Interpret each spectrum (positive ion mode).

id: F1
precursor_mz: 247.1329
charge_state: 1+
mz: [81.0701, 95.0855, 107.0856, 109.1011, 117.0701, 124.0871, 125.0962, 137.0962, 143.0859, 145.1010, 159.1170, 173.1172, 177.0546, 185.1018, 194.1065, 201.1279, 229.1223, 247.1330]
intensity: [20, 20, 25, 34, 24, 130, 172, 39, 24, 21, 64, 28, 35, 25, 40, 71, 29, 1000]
ion: ["C6H9+ loss of C9H10O3", "C7H11+ loss of C8H8O3", "C8H11+ loss of C7H8O3", "C8H13+ loss of C7H6O3", "C9H9+ loss of C6H10O3", null, "C8H13O+ loss of C7H6O2", "C9H13O+ loss of C6H6O2", "C11H11+ loss of C4H8O3", "C11H13+ loss of C4H6O3", "C12H15+ loss of C3H4O3", null, "C10H9O3+ loss of C5H10", null, null, "C14H17O+ loss of CH2O2", "C15H17O2+ loss of H2O", "C15H19O3+ precursor"]
Result: C15H19O3+; most likely C15H18O3 as [M+H]+. No structure assigned. RT = 3.8 min

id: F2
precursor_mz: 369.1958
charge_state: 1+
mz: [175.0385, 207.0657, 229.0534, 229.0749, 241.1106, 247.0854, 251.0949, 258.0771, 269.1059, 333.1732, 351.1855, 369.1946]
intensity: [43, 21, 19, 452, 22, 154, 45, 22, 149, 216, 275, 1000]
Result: Candidate ion formulas, none certain: C17H29N4O3S+ (89% of fragment height). Mass differences fit H2O to 351.1855. RT = 3.8 min

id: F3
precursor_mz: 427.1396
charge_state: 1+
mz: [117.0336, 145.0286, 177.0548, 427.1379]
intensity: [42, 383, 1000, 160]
ion: ["C8H5O+", "C9H5O2+", "C10H9O3+", "C23H23O8+ precursor"]
Result: Best ion formula, uncertain: C23H23O8+. RT = 3.9 min.
Possible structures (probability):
- Diferuloyl glycerol, COc1cc(C=CC(=O)OCC(O)COC(=O)C=Cc2ccc(O)c(OC)c2)ccc1O as [M+H-H2O]+, p=0.24
- COc1cc(C=CC(=O)C(CC(=O)O)=C(O)C=Cc2ccc(O)c(OC)c2)ccc1O as [M+H]+, p=0.05
- 1,2-diferuloyl-glycerol, COc1cc(C=CC(=O)OCC(CO)OC(=O)C=Cc2ccc(O)c(OC)c2)ccc1O as [M+H-H2O]+, p=0.04
- not listed, p=0.67

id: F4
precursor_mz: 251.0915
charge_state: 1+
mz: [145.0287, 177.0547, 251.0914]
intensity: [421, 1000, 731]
ion: ["C9H5O2+ loss of C4H10O3", "C10H9O3+ loss of C3H6O2", "C13H15O5+ precursor"]
Result: C13H15O5+; most likely C13H14O5 as [M+H]+. No structure assigned. RT = 3.9 min

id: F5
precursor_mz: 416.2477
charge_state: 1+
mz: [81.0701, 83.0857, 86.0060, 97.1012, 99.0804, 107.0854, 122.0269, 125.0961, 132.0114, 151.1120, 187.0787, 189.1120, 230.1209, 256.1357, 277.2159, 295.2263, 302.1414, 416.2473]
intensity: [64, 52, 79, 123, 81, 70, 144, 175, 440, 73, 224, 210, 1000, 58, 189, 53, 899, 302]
ion: ["C6H9+", "C6H11+", "C3H4NS+", "C7H13+", "C6H11O+", "C8H11+", "C3H8NO2S+", "C8H13O+", "C4H6NO2S+", "C10H15O+", "C9H15O2S+", "C9H17O4+", "C11H20NO2S+ loss of C10H18O3", "C13H22NO2S+ loss of C8H16O3", "C18H29O2+ loss of C3H9NO3S", "C18H31O3+ loss of C3H7NO2S", "C14H24NO4S+ loss of C7H14O", "C21H38NO5S+ precursor"]
Result: Best ion formula, uncertain: C21H38NO5S+. This scan alone may not settle the call. RT = 3.9 min

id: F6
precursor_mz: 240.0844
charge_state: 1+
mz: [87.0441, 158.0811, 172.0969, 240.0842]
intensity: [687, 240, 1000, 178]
ion: ["C4H7O2+ loss of C5H8NNaO3", "C7H12NO3+ loss of C2H3NaO2", "C8H14NO3+ loss of CHNaO2", "C9H15NNaO5+ precursor"]
Result: C9H15NNaO5+; most likely C9H15NO5 as [M+Na]+. No structure assigned. Likely class: Carboxylic acids and derivatives. Another ion of the same compound would help confirm this. RT = 3.9 min

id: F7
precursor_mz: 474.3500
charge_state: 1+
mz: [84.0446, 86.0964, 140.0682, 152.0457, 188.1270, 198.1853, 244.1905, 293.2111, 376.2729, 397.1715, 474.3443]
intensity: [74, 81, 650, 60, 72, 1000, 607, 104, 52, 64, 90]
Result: Fragments with one fitting formula: 86.0964 C5H12N+, 84.0446 C4H6NO+. RT = 3.9 min

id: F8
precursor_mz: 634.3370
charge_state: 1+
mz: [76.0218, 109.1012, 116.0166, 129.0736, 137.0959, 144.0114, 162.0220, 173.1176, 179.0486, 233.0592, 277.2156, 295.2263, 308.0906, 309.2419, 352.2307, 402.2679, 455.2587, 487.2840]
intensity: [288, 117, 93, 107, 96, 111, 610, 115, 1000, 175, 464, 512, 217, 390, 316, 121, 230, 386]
ion: ["C2H6NS+", "C8H13+", "C4H6NOS+", "C7H13S+", "C9H13O+", "C5H6NO2S+", "C5H8NO3S+", "C9H17O3+", null, null, "C18H29O2+", "C18H31O3+", null, "C19H33O3+", "C20H34NO2S+", "C21H40NO4S+", null, "C24H43N2O6S+ loss of C5H9NO4"]
Result: Best ion formula, uncertain: C29H52N3O10S+. RT = 4.0 min.
Possible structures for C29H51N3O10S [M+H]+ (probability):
- CCCCCC(O)C(CC(=O)CCCCCCCCC(=O)OC)SCC(NC(=O)CCC(N)C(=O)O)C(=O)NCC(=O)O (in silico), p=0.08
- CCCCCCC(=O)CC(SCC(NC(=O)CCC(N)C(=O)O)C(=O)NCC(=O)O)C(O)CCCCCCCC(=O)OC (in silico), p=0.04
- not listed, p=0.88

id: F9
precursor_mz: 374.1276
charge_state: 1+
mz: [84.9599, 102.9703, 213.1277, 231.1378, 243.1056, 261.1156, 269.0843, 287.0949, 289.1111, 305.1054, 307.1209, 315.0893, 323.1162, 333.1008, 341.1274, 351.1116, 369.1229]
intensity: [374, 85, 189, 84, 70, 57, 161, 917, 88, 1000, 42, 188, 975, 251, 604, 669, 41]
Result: Likely metal adduct ion. RT = 4.0 min

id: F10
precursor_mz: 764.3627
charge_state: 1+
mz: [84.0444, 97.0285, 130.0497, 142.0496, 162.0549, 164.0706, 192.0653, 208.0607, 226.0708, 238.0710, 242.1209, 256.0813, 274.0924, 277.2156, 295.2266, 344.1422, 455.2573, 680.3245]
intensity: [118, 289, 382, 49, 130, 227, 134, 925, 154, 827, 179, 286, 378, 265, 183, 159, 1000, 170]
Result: Fragments with one fitting formula: 130.0497 C5H8NO3+, 84.0444 C4H6NO+. RT = 4.0 min

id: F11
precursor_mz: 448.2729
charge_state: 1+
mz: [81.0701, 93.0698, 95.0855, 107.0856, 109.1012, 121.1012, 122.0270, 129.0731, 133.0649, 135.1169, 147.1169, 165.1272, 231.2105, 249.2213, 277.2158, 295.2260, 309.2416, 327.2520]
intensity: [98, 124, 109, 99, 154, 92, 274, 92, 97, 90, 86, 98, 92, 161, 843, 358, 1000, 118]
ion: ["C6H9+", "C7H9+", "C7H11+", "C8H11+", "C8H13+", "C9H13+", "C3H8NO2S+", "C7H13S+", "C9H9O+", "C10H15+", "C11H15+", "C11H17O+", "C17H27+", "C17H29O+ loss of C5H13NO5S", "C18H29O2+ loss of C4H13NO4S", "C18H31O3+ loss of C4H11NO3S", "C19H33O3+ loss of C3H9NO3S", "C19H35O4+ loss of C3H7NO2S"]
Result: Best ion formula, uncertain: C22H42NO6S+. RT = 4.0 min

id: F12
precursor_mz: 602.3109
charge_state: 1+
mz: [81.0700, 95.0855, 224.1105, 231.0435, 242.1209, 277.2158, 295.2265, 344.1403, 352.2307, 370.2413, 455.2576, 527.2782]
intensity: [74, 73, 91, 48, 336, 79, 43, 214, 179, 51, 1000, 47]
ion: ["C6H9+", "C7H11+", "C12H18NOS+", null, "C12H20NO2S+", "C18H29O2+", "C18H31O3+", "C15H24N2O5S+•", "C20H34NO2S+", null, "C23H39N2O5S+ loss of C5H9NO4", "C26H43N2O7S+ loss of C2H5NO2"]
Result: Best ion formula, uncertain: C28H48N3O9S+. This scan alone may not settle the call. RT = 4.0 min

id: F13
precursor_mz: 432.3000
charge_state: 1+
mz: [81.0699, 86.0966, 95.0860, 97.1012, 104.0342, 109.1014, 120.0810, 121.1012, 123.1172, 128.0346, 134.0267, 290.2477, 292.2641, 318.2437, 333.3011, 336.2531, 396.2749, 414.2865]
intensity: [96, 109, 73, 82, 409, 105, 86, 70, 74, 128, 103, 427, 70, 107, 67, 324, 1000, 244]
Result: Fragments with one fitting formula: 128.0346 C5H6NO3+, 123.1172 C9H15+, 121.1012 C9H13+, 120.0810 C8H10N+, 109.1014 C8H13+, 104.0342 C3H6NO3+, 97.1012 C7H13+, 95.0860 C7H11+, 86.0966 C5H12N+, 81.0699 C6H9+. RT = 4.1 min

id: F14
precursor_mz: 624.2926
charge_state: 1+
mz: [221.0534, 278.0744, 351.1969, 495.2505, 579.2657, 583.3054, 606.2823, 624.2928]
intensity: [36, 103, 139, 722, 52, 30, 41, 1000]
ion: ["C8H10N2NaO4+", null, null, "C23H40N2NaO6S+ loss of C5H7NO3", null, null, "C28H45N3NaO8S+ loss of H2O", "C28H47N3NaO9S+ precursor"]
Result: Best ion formula, uncertain: C28H47N3NaO9S+. Likely class: Carboxylic acids and derivatives. RT = 4.1 min

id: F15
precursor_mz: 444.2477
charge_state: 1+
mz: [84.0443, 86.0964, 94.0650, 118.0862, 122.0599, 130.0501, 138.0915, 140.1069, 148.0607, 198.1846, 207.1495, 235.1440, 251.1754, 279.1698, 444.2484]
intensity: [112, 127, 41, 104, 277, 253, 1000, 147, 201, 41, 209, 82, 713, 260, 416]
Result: Candidate ion formulas, none certain: C24H34N3O5+ (100% of fragment height). Fragments with one fitting formula: 130.0501 C5H8NO3+, 118.0862 C5H12NO2+, 86.0964 C5H12N+, 84.0443 C4H6NO+. RT = 4.1 min

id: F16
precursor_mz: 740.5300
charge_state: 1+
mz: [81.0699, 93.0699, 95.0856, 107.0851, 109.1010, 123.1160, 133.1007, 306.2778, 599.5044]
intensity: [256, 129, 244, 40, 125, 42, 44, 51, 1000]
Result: Candidate ion formulas, none certain: C41H74NO10+ (87% of fragment height). If right, neutral C41H73NO10, [M+H]+. Under C41H74NO10+: fragments: 599.5044 C39H67O4+, 306.2778 C20H36NO+, 133.1007 C10H13+, 123.1160 C9H15+, 109.1010 C8H13+, 107.0851 C8H11+, 95.0856 C7H11+, 93.0699 C7H9+, 81.0699 C6H9+. RT = 4.1 min

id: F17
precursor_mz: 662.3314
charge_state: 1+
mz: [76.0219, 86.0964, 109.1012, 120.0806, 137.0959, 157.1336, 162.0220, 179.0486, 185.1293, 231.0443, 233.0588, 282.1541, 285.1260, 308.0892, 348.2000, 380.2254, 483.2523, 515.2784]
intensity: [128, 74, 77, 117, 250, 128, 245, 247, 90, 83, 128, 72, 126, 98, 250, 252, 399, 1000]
ion: ["C2H6NS+", "C5H12N+", "C8H13+", "C8H10N+", "C9H13O+", "C8H17N2O+", "C5H8NO3S+", null, "C9H17N2O2+", null, null, null, null, null, null, "C21H34NO3S+", null, null]
Result: Best ion formula, uncertain: C30H52N3O11S+. RT = 4.2 min

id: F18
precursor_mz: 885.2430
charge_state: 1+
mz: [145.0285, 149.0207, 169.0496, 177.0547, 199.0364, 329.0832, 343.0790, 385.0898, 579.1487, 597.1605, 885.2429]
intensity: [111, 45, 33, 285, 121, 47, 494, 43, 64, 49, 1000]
ion: ["C9H5O2+", "C6H6NaO3+", "C8H9O4+", "C10H9O3+", "C10H8NaO3+", "C12H18NaO9+", null, null, null, null, "C40H46NaO21+ precursor"]
Result: Tentatively COc1cc(C=CC(=O)OCC2OC(COC(C)=O)(OC3OC(COC(C)=O)C(O)C(OC(C)=O)C3OC(C)=O)C(OC(=O)C=Cc3ccc(O)c(OC)c3)C2O)ccc1O or a related isomer (C40H46O21, [M+Na]+). RT = 4.2 min.
Possible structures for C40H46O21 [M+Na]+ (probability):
- COc1cc(C=CC(=O)OCC2OC(COC(C)=O)(OC3OC(COC(C)=O)C(OC(C)=O)C(O)C3OC(C)=O)C(OC(=O)C=Cc3ccc(O)c(OC)c3)C2O)ccc1O, p=0.30
- COc1cc(C=CC(=O)OCC2OC(COC(C)=O)(OC3OC(COC(C)=O)C(O)C(OC(C)=O)C3OC(C)=O)C(OC(=O)C=Cc3ccc(O)c(OC)c3)C2O)ccc1O, p=0.19
- COc1cc(C=CC(=O)OCC2OC(COC(C)=O)(OC3OC(COC(C)=O)C(OC(C)=O)C(OC(C)=O)C3O)C(OC(=O)C=Cc3ccc(O)c(OC)c3)C2O)ccc1O, p=0.12
- COc1cc(C=CC(=O)OCC2OC(CO)(OC3OC(COC(C)=O)C(OC(C)=O)C(OC(C)=O)C3OC(C)=O)C(OC(=O)C=Cc3ccc(O)c(OC)c3)C2O)ccc1O, p=0.06
- not listed, p=0.33

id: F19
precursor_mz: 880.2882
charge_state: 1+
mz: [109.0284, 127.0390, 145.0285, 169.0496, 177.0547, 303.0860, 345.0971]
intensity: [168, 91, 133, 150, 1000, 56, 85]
ion: ["C6H5O2+", "C6H7O3+", "C9H5O2+", "C8H9O4+", "C10H9O3+", "C16H15O6+", "C18H17O7+"]
Result: Tentatively COc1cc(C=CC(=O)OCC2OC(COC(C)=O)(OC3OC(COC(C)=O)C(O)C(OC(C)=O)C3OC(C)=O)C(OC(=O)C=Cc3ccc(O)c(OC)c3)C2O)ccc1O or a related isomer (C40H46O21, [M+NH4]+). RT = 4.2 min.
Possible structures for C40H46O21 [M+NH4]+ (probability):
- COc1cc(C=CC(=O)OCC2OC(COC(C)=O)(OC3OC(COC(C)=O)C(OC(C)=O)C(O)C3OC(C)=O)C(OC(=O)C=Cc3ccc(O)c(OC)c3)C2O)ccc1O, p=0.30
- COc1cc(C=CC(=O)OCC2OC(COC(C)=O)(OC3OC(COC(C)=O)C(O)C(OC(C)=O)C3OC(C)=O)C(OC(=O)C=Cc3ccc(O)c(OC)c3)C2O)ccc1O, p=0.19
- COc1cc(C=CC(=O)OCC2OC(COC(C)=O)(OC3OC(COC(C)=O)C(OC(C)=O)C(OC(C)=O)C3O)C(OC(=O)C=Cc3ccc(O)c(OC)c3)C2O)ccc1O, p=0.09
- not listed, p=0.42

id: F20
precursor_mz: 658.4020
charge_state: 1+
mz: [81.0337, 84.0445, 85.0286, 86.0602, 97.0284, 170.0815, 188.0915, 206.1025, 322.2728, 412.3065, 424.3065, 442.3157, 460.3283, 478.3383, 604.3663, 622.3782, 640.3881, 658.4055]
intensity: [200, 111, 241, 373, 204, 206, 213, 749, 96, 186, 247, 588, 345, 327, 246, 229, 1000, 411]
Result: Candidate ion formulas, none certain: C34H62NO7P2+ (100% of fragment height). If right, neutral C34H61NO7P2, [M+H]+. Under C34H62NO7P2+: main product ions: 640.3881 C34H60NO6P2+, 622.3782 C34H58NO5P2+, 604.3663 C34H56NO4P2+, 322.2728 C20H36NO2+, 188.0915 C8H14NO4+, 170.0815 C8H12NO3+, 97.0284 C5H5O2+, 86.0602 C4H8NO+, 85.0286 C4H5O2+, 84.0445 C4H6NO+, 81.0337 C5H5O+. Mass differences fit C6H12O6 to 478.3383. RT = 4.2 min

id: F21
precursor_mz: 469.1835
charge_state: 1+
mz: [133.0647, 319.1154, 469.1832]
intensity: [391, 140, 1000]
ion: ["C9H9O+", "C15H20NaO6+ loss of C9H10O2", "C24H30NaO8+ precursor"]
Result: Best ion formula, uncertain: C24H30NaO8+. RT = 4.2 min

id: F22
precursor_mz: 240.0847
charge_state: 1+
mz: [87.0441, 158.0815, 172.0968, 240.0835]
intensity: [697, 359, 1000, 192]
ion: ["C4H7O2+ loss of C5H8NNaO3", "C7H12NO3+ loss of C2H3NaO2", "C8H14NO3+ loss of CHNaO2", "C9H15NNaO5+ precursor"]
Result: C9H15NNaO5+; most likely C9H15NO5 as [M+Na]+. No structure assigned. Another ion of the same compound would help confirm this. RT = 4.3 min

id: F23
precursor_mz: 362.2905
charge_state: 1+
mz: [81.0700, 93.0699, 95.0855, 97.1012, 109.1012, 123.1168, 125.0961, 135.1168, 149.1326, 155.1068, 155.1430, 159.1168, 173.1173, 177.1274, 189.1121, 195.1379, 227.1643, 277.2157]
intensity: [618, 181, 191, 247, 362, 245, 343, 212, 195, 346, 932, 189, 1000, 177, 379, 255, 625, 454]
ion: ["C6H9+", "C7H9+", "C7H11+", "C7H13+", "C8H13+", "C9H15+", "C8H13O+", "C10H15+", "C11H17+", "C9H15O2+", "C10H19O+", "C12H15+", "C9H17O3+ loss of C10H23NO2", "C12H17O+ loss of C7H23NO4", "C9H17O4+ loss of C10H23NO", "C12H19O2+ loss of C7H21NO3", null, "C18H29O2+ loss of CH11NO3"]
Result: A weak lead: FA 19:1;O3, C19H36O5, [M+NH4]+. RT = 4.3 min

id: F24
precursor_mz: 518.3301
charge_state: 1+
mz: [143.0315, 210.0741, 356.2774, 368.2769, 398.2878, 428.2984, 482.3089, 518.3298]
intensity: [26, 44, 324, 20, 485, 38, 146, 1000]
ion: ["C4H8NaO4+", null, "C18H39NNaO4+ loss of C6H10O5", "C19H39NNaO4+ loss of C5H10O5", null, null, null, "C24H49NNaO9+ precursor"]
Result: C24H49NNaO9+; most likely C24H49NO9 as [M+Na]+. No structure assigned. Another ion of the same compound would help confirm this. RT = 4.3 min

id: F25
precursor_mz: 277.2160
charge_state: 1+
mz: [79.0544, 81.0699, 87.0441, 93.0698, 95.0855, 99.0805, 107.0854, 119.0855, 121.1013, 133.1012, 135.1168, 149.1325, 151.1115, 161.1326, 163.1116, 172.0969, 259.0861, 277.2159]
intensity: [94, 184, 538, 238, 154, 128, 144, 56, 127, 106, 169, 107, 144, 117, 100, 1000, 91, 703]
ion: ["C6H7+ loss of C12H22O2", "C6H9+ loss of C12H20O2", "C4H7O2+ loss of C14H22", "C7H9+ loss of C11H20O2", "C7H11+ loss of C11H18O2", "C6H11O+ loss of C12H18O", "C8H11+ loss of C10H18O2", "C9H11+ loss of C9H18O2", "C9H13+ loss of C9H16O2", "C10H13+ loss of C8H16O2", "C10H15+ loss of C8H14O2", "C11H17+ loss of C7H12O2", "C10H15O+ loss of C8H14O", "C12H17+ loss of C6H12O2", "C11H15O+ loss of C7H14O", null, null, "C18H29O2+ precursor"]
Result: Ion formula C18H29O2+; adduct and structure open. RT = 4.3 min

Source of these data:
Species: Zea mays, Bacillus subtilis
Instrument: Q-Exactive
Preparation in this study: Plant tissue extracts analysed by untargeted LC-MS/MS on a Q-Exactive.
Material: seed
Time: time point T4
Study: Corn Time Laps II
Repository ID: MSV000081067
